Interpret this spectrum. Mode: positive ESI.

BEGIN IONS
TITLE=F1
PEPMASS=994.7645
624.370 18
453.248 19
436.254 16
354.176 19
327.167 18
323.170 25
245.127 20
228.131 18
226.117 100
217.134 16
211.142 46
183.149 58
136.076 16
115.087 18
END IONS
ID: Low-mass fragments fit 115.087 C5H11N2O+. RT 304 s.

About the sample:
Source: Homo sapiens
Instrument: maXis
Sample metadata: material: breast milk; method: positive ESI, C18 RP-UPLC, maXis Impact, 10 uL injection; extract: methanol-water (4:1); clinical group: healthy
